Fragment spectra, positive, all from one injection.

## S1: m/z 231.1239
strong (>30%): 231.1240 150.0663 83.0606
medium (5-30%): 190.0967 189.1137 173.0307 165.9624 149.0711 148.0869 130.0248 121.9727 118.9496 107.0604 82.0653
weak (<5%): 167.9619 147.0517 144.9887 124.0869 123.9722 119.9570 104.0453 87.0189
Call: Likely formula C12H14N4O ([M+H]+, ion C12H15N4O+). This scan alone may not settle the call. Estimated probability 0.88. tR 344 s.
Peak assignments: 82.0653 C5H8N+; 83.0606 C4H7N2+; 107.0604 C6H7N2+; 124.0869 C6H10N3+; 148.0869 C8H10N3+ (C4H5NO lost); 149.0711 C8H9N2O+ (C4H6N2 lost); 150.0663 C7H8N3O+ (C5H7N lost); 189.1137 C10H13N4+ (C2H2O lost); 190.0967 C10H12N3O+ (C2H3N lost); 231.1240 precursor

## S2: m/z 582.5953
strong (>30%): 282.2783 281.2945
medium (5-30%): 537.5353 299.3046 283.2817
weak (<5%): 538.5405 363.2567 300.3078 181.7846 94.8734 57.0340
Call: Tentatively N-[2-(hexadecanoylamino)ethyl]octadecanamide, CCCCCCCCCCCCCCCCCC(=O)NCCNC(=O)CCCCCCCCCCCCCCC or a related isomer (C36H72N2O2, [M+NH4]+). Estimated probability 0.50. tR 353 s.
Peak assignments: 281.2945 C18H37N2+; 282.2783 C18H36NO+; 299.3046 C18H39N2O+; 537.5353 C34H69N2O2+ (C2H7N lost)
Possible structures for C36H72N2O2 [M+NH4]+ (probability): N-[2-(hexadecanoylamino)ethyl]octadecanamide, CCCCCCCCCCCCCCCCCC(=O)NCCNC(=O)CCCCCCCCCCCCCCC, p=0.50; not listed, p=0.50

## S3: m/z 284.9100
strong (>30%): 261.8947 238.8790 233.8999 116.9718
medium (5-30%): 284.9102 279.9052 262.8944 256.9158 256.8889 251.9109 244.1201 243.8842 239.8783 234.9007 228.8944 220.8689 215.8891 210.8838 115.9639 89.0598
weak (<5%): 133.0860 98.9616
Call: Reads as inorganic or metal-containing ion. Estimated probability 0.80. tR 347 s.

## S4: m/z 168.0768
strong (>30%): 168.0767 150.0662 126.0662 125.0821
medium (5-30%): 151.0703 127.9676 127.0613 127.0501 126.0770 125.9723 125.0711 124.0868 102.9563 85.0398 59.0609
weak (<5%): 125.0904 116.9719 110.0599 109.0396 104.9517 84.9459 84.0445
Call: Likely formula C7H9N3O2 ([M+H]+, ion C7H10N3O2+). Estimated probability 0.86. tR 358 s.
Peak assignments: 59.0609 C2H7N2+; 85.0398 C3H5N2O+ (C4H5NO lost); 110.0599 C6H8NO+ (CH2N2O lost); 124.0868 C6H10N3+ (CO2 lost); 125.0711 C6H9N2O+ (HNCO lost); 126.0662 C5H8N3O+ (C2H2O lost); 127.0501 C5H7N2O2+ (C2H3N lost); 150.0662 C7H8N3O+ (H2O lost); 168.0767 precursor

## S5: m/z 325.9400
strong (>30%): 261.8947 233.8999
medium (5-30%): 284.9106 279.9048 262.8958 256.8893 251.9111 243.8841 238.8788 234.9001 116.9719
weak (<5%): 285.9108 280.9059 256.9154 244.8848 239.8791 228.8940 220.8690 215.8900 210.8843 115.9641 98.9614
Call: Reads as inorganic or metal-containing ion. Estimated probability 0.80. tR 354 s.

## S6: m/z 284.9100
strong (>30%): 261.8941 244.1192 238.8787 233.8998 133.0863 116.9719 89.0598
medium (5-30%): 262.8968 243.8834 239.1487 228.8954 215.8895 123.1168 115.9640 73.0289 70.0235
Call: Reads as inorganic or metal-containing ion. Estimated probability 0.80. tR 336 s.

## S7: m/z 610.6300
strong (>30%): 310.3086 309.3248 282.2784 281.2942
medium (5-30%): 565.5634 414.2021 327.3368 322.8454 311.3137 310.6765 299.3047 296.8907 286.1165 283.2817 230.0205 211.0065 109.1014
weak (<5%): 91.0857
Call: Tentative composition C38H80N3O2+. Another ion of the same compound would help confirm this. Estimated probability 0.62. tR 347 s.
Peak assignments: 91.0857 C3H11N2O+; 109.1014 C8H13+; 281.2942 C18H37N2+; 282.2784 C18H36NO+; 299.3047 C18H39N2O+; 309.3248 C20H41N2+; 310.3086 C20H40NO+; 327.3368 C20H43N2O+; 565.5634 C36H73N2O2+ (C2H7N lost)

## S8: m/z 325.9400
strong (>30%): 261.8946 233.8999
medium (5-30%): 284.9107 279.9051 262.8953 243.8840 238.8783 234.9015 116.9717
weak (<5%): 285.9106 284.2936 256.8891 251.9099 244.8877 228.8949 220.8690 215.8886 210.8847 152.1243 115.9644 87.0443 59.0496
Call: Reads as inorganic or metal-containing ion. Estimated probability 0.80. tR 344 s.

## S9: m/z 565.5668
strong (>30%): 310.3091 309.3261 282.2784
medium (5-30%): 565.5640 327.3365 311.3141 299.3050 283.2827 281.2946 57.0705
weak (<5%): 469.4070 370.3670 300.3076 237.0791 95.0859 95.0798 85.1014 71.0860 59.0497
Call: Likely N-[2-(hexadecanoylamino)ethyl]octadecanamide, CCCCCCCCCCCCCCCCCC(=O)NCCNC(=O)CCCCCCCCCCCCCCC or a close isomer (C36H72N2O2, [M+H]+). Estimated probability 0.73. tR 345 s.
Peak assignments: 57.0705 C4H9+; 281.2946 C18H37N2+; 282.2784 C18H36NO+; 299.3050 C18H39N2O+; 309.3261 C20H41N2+; 310.3091 C20H40NO+; 327.3365 C20H43N2O+; 565.5640 precursor
Possible structures for C36H72N2O2 [M+H]+ (probability): N-[2-(hexadecanoylamino)ethyl]octadecanamide, CCCCCCCCCCCCCCCCCC(=O)NCCNC(=O)CCCCCCCCCCCCCCC, p=0.73; not listed, p=0.27

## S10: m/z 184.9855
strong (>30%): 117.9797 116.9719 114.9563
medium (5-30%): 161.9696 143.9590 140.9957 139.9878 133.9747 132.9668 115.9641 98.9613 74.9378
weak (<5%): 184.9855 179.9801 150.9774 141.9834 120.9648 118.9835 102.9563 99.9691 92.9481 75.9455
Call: Reads as inorganic or metal-containing ion. Estimated probability 0.80. tR 359 s.

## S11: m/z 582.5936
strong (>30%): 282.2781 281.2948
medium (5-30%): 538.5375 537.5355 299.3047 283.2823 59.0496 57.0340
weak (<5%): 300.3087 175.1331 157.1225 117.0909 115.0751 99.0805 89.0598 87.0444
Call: Likely formula C36H72N2O2 ([M+NH4]+, ion C36H76N3O2+). Estimated probability 0.82. tR 342 s.
Peak assignments: 57.0340 C3H5O+; 59.0496 C3H7O+; 117.0909 C6H13O2+; 157.1225 C9H17O2+; 281.2948 C18H37N2+; 282.2781 C18H36NO+; 299.3047 C18H39N2O+; 537.5355 C34H69N2O2+ (C2H7N lost)
Possible structures for C36H72N2O2 [M+NH4]+ (probability): N-[2-(hexadecanoylamino)ethyl]octadecanamide, CCCCCCCCCCCCCCCCCC(=O)NCCNC(=O)CCCCCCCCCCCCCCC, p=0.62; not listed, p=0.38

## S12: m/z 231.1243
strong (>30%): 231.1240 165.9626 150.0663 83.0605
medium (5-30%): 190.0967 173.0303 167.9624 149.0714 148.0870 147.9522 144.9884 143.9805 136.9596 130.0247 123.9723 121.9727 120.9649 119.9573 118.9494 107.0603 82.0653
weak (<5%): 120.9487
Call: The ion is C12H15N4O+. This scan alone may not settle the call. tR 355 s.

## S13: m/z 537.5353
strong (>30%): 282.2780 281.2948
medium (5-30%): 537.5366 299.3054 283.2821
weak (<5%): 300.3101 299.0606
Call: Tentatively N-[2-(hexadecanoylamino)ethyl]hexadecanamide, CCCCCCCCCCCCCCCC(=O)NCCNC(=O)CCCCCCCCCCCCCCC or a related isomer (C34H68N2O2, [M+H]+). Class: Fatty Acyls. Estimated probability 0.68. tR 350 s.
Peak assignments: 281.2948 C18H37N2+; 282.2780 C18H36NO+; 299.3054 C18H39N2O+; 537.5366 precursor
Possible structures for C34H68N2O2 [M+H]+ (probability): N-[2-(hexadecanoylamino)ethyl]hexadecanamide, CCCCCCCCCCCCCCCC(=O)NCCNC(=O)CCCCCCCCCCCCCCC, p=0.68; not listed, p=0.32

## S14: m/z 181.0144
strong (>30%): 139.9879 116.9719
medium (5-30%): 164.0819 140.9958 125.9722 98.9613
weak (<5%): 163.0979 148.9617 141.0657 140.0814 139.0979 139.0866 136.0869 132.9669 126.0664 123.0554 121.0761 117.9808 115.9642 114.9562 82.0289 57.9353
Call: Probably not a sample metabolite as such: nickel adduct ion, NiC6H9N3+. Estimated probability 0.54. tR 348 s.

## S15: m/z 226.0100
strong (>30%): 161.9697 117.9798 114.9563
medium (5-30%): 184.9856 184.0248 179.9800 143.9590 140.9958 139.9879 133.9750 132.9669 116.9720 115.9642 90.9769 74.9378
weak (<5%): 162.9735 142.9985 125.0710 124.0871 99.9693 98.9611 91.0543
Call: Reads as inorganic or metal-containing ion. Estimated probability 0.80. tR 338 s.

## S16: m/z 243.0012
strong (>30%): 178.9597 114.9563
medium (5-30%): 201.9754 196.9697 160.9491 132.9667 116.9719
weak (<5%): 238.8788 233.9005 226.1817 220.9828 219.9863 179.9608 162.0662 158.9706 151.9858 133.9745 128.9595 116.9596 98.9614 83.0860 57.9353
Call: Reads as inorganic or metal-containing ion. Estimated probability 0.80. tR 352 s.

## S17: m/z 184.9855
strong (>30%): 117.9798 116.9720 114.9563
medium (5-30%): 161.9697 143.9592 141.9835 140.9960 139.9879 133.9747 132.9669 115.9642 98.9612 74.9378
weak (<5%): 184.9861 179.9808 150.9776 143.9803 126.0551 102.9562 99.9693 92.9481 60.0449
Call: Reads as inorganic or metal-containing ion. Estimated probability 0.80. tR 338 s.

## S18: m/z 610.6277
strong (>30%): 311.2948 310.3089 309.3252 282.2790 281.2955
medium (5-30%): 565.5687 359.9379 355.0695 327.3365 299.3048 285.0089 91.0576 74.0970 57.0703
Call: Tentative composition C38H80N3O2+. Another ion of the same compound would help confirm this. Estimated probability 0.65. tR 336 s.
Peak assignments: 57.0703 C4H9+; 74.0970 C4H12N+; 281.2955 C18H37N2+; 282.2790 C18H36NO+; 299.3048 C18H39N2O+; 309.3252 C20H41N2+; 310.3089 C20H40NO+; 311.2948 C20H39O2+; 327.3365 C20H43N2O+; 565.5687 C36H73N2O2+ (C2H7N lost)

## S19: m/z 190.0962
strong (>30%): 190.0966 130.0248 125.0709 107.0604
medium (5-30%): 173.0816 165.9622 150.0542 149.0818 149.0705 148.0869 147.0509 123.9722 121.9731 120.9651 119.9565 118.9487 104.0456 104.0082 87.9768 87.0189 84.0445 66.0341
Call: Likely formula C10H11N3O ([M+H]+, ion C10H12N3O+). tR 343 s.

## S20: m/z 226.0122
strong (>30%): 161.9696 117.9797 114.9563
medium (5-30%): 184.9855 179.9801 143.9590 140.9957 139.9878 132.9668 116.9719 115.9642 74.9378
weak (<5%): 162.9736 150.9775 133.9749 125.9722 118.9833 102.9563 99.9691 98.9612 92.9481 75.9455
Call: Reads as inorganic or metal-containing ion. Estimated probability 0.80. tR 359 s.

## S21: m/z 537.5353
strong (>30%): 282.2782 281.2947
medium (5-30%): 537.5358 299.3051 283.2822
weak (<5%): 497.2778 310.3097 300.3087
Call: Tentatively N-[2-(hexadecanoylamino)ethyl]hexadecanamide, CCCCCCCCCCCCCCCC(=O)NCCNC(=O)CCCCCCCCCCCCCCC or a related isomer (C34H68N2O2, [M+H]+). Class: Fatty Acyls. Estimated probability 0.68. tR 339 s.
Peak assignments: 281.2947 C18H37N2+; 282.2782 C18H36NO+; 299.3051 C18H39N2O+; 537.5358 precursor
Possible structures for C34H68N2O2 [M+H]+ (probability): N-[2-(hexadecanoylamino)ethyl]hexadecanamide, CCCCCCCCCCCCCCCC(=O)NCCNC(=O)CCCCCCCCCCCCCCC, p=0.68; not listed, p=0.32

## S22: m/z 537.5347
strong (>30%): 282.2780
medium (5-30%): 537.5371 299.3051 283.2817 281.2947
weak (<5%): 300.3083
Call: Tentatively N-[2-(hexadecanoylamino)ethyl]hexadecanamide, CCCCCCCCCCCCCCCC(=O)NCCNC(=O)CCCCCCCCCCCCCCC or a related isomer (C34H68N2O2, [M+H]+). Class: Fatty Acyls. Estimated probability 0.68. tR 360 s.
Peak assignments: 281.2947 C18H37N2+; 282.2780 C18H36NO+; 299.3051 C18H39N2O+; 537.5371 precursor
Possible structures for C34H68N2O2 [M+H]+ (probability): N-[2-(hexadecanoylamino)ethyl]hexadecanamide, CCCCCCCCCCCCCCCC(=O)NCCNC(=O)CCCCCCCCCCCCCCC, p=0.68; not listed, p=0.32

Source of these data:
MS platform: Q Exactive
Sample: method: C18 reverse phase, positive ESI, Q Exactive; run type: blank
